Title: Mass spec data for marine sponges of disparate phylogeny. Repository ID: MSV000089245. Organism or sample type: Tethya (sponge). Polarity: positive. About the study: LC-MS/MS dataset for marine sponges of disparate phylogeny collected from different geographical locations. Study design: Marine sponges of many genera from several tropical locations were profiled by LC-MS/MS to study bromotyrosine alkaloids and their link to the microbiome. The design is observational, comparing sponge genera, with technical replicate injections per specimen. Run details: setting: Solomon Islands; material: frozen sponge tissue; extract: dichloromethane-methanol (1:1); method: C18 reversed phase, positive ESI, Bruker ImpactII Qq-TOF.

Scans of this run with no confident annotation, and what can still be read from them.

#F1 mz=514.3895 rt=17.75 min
[81.070, 14%] "C6H9+"; [93.070, 3%] "C7H9+"; [95.086, 29%] "C7H11+"; [96.089, 2%]
[107.085, 3%] "C8H11+"; [109.101, 6%] "C8H13+"; [119.085, 3%] "C9H11+"; [121.101, 2%]
[123.117, 3%]; [137.132, 35%]; [138.136, 4%]; [144.101, 7%] "C7H14NO2+"
[146.117, 8%] "C7H16NO2+"; [147.080, 3%] "C10H11O+"; [165.091, 4%] "C10H13O2+"; [184.133, 2%] "C10H18NO2+"
[263.187, 2%]; [514.388, 100%] "C32H52NO4+ (precursor)"
Result: Tentative composition C32H52NO4+. Confidence 0.84.

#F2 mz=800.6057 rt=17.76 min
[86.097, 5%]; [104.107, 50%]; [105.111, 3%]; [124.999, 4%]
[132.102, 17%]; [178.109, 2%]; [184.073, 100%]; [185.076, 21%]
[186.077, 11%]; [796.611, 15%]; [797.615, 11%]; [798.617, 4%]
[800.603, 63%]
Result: Small ions: 104.107 C5H14NO+, 86.097 C5H12N+.

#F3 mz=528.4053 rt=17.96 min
[81.071, 10%] "C6H9+"; [93.070, 2%] "C7H9+"; [95.086, 23%] "C7H11+"; [102.055, 2%] "C4H8NO2+"
[107.085, 2%] "C8H11+"; [109.101, 5%] "C8H13+"; [119.086, 3%] "C9H11+"; [121.101, 2%]
[123.116, 2%]; [137.132, 26%]; [138.136, 3%]; [147.081, 2%] "C10H11O+"
[158.117, 7%] "C8H16NO2+"; [160.133, 8%] "C8H18NO2+"; [165.091, 3%] "C10H13O2+"; [198.148, 2%] "C11H20NO2+"
[277.203, 3%]; [528.404, 100%] "C33H54NO4+ (precursor)"
Result: Tentative composition C33H54NO4+. Confidence 0.64.

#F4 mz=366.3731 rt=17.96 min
[69.071, 5%] "C5H9+"; [81.071, 4%] "C6H9+"; [83.086, 6%] "C6H11+"; [93.070, 3%] "C7H9+"
[95.086, 5%] "C7H11+"; [97.102, 9%] "C7H13+"; [107.086, 4%] "C8H11+"; [109.102, 6%] "C8H13+"
[111.117, 8%] "C8H15+"; [114.092, 4%] "C6H12NO+"; [121.101, 4%]; [123.116, 3%]
[135.118, 3%]; [157.101, 3%]; [331.336, 6%] "C24H43+ loss of H2O + NH3"; [349.345, 23%] "C24H45O+ loss of NH3"
[350.348, 5%]; [366.372, 100%] "C24H48NO+ (precursor)"
Result: Tentatively the lipid FA 24:1 amide (C24H47NO, [M+H]+). Confidence 0.56.

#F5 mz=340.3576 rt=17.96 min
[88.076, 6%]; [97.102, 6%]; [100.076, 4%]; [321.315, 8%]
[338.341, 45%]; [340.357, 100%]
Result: Ion formula C22H46NO+; adduct and structure open.

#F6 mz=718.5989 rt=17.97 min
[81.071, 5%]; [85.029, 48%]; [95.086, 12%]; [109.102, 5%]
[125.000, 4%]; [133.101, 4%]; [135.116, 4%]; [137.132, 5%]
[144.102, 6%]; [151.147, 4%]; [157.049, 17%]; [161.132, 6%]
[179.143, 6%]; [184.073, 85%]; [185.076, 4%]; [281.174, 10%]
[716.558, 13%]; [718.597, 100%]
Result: Small ions: 161.132 C12H17+, 109.102 C8H13+, 95.086 C7H11+, 85.029 C4H5O2+, 81.071 C6H9+.

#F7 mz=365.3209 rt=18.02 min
[81.071, 13%] "C6H9+"; [97.101, 5%] "C7H13+"; [157.101, 14%] "C12H13+"; [183.117, 6%] "C14H15+"
[197.131, 8%] "C15H17+"; [349.346, 8%]; [365.320, 100%] "C27H41+ (precursor)"
Result: Tentative composition C27H41+. This scan alone may not settle the call. Confidence 0.84.

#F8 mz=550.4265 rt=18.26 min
[81.070, 6%] "C6H9+"; [95.086, 11%] "C7H11+"; [109.101, 2%] "C8H13+"; [123.117, 2%]
[137.132, 20%]; [138.136, 2%]; [192.102, 1%] "C11H14NO2+"; [245.141, 2%]
[277.167, 17%]; [278.170, 3%]; [382.274, 5%] "C25H36NO2+"; [383.278, 1%]
[414.300, 7%] "C26H40NO3+"; [415.304, 2%]; [500.389, 1%] "C35H50NO+ loss of CH6O2"; [518.399, 8%] "C35H52NO2+ loss of CH4O"
[519.403, 3%]; [550.425, 100%] "C36H56NO3+ (precursor)"
Result: C36H56NO3+; most likely C36H55NO3 as [M+H]+. No structure assigned. Confidence 0.81.

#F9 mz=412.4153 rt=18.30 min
[76.076, 24%] "C3H10NO+"; [394.404, 6%] "C26H52NO+ loss of H2O"; [412.414, 100%] "C26H54NO2+ (precursor)"
Result: C26H54NO2+; most likely C26H53NO2 as [M+H]+. No structure assigned. Likely class: Fatty Acyls. Confidence 0.99.
Candidates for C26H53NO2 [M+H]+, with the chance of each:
N-(3-hydroxypropyl)tricosanamide, CCCCCCCCCCCCCCCCCCCCCCC(=O)NCCCO (0.43)
N-(2-hydroxypropyl)tricosanamide, CCCCCCCCCCCCCCCCCCCCCCC(=O)NCC(C)O (0.19)
other (0.38)

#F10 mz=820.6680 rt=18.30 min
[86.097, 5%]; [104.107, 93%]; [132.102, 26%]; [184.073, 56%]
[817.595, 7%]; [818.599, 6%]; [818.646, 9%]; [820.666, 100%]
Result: Small ions: 104.107 C5H14NO+, 86.097 C5H12N+.

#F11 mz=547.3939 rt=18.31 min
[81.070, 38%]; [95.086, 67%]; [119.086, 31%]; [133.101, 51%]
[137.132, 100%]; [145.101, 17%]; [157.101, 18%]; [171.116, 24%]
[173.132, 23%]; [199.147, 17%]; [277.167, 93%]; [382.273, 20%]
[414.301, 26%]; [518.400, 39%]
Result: Candidate ion formulas, none certain: C28H55N2O8+ (93% of fragment height). Small ions: 173.132 C13H17+, 157.101 C12H13+, 145.101 C11H13+, 119.086 C9H11+, 95.086 C7H11+, 81.070 C6H9+.

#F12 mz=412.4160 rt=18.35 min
[76.076, 32%] "C3H10NO+"; [394.405, 5%] "C26H52NO+ loss of H2O"; [412.414, 100%] "C26H54NO2+ (precursor)"
Result: C26H54NO2+; most likely C26H53NO2 as [M+H]+. No structure assigned. Likely class: Fatty Acyls. Confidence 0.99.
Candidates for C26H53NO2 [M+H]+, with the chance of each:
N-(3-hydroxypropyl)tricosanamide, CCCCCCCCCCCCCCCCCCCCCCC(=O)NCCCO (0.43)
N-(2-hydroxypropyl)tricosanamide, CCCCCCCCCCCCCCCCCCCCCCC(=O)NCC(C)O (0.19)
other (0.38)

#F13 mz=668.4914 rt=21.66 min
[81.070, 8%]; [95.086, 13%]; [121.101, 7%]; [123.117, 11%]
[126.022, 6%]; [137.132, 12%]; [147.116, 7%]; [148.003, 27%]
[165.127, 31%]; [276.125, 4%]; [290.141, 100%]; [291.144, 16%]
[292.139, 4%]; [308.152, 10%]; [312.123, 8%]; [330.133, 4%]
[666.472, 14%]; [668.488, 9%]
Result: Small ions: 95.086 C7H11+, 81.070 C6H9+.

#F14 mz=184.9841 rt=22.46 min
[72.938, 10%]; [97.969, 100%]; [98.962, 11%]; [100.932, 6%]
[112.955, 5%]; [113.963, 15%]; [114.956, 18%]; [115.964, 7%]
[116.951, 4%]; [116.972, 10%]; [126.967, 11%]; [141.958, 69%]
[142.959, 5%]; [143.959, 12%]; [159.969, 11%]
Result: Likely inorganic or metal-containing ion. Confidence 0.80.

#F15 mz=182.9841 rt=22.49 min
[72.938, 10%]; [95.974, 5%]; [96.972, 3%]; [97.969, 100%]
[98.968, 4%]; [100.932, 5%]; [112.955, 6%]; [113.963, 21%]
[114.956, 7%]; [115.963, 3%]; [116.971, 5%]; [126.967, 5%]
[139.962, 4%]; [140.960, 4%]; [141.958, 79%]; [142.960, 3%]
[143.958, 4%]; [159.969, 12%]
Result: Likely inorganic or metal-containing ion. Confidence 0.80.
